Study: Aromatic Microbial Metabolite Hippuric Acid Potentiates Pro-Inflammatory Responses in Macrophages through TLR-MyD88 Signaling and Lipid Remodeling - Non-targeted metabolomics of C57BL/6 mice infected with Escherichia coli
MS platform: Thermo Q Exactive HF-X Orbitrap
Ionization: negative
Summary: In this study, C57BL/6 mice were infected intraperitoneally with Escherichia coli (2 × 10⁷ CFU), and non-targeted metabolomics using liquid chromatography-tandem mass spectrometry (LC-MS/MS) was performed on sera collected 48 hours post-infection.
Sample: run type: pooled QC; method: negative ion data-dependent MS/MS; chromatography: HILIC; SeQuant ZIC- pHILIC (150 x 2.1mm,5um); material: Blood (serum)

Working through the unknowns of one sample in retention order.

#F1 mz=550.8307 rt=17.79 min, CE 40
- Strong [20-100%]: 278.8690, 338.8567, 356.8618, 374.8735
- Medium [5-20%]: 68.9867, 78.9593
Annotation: Reads as inorganic or metal-containing ion. Estimated probability 0.80. The spectrum may be mixed.

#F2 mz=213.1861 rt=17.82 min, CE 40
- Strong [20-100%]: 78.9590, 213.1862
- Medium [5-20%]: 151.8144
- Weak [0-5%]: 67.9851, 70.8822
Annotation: Ion formula probably C13H25O2-. Much of the strong signal is not assigned to this ion. The spectrum may be mixed.

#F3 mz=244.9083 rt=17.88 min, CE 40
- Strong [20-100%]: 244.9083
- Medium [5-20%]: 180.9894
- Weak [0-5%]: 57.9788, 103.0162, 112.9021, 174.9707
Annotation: Ion formula probably C8Cl3N2O-.

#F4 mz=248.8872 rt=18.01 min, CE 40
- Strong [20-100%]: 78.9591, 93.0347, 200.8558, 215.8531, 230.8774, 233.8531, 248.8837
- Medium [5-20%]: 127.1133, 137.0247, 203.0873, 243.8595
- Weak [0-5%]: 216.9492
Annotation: Reads as inorganic or metal-containing ion. Estimated probability 0.80.

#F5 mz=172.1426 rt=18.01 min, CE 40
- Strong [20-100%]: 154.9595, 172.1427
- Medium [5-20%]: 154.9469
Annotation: Ion formula probably C10H19O2-. What was isolated is the M+1 isotope of that ion.

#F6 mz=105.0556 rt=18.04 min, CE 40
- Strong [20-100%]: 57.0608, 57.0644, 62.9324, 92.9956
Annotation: Ion formula probably C4H9O3-. Another ion of the same compound would help confirm this. Much of the strong signal is not assigned to this ion.

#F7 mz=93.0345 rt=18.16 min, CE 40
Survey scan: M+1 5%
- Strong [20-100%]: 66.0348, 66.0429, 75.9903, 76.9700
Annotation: Ion formula probably C6H5O-. May be an in-source fragment. Much of the strong signal is not assigned to this ion.

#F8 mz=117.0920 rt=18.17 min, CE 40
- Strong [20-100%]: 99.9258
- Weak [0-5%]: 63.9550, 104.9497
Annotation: Ion formula probably C6H13O2-. The spectrum may be mixed.
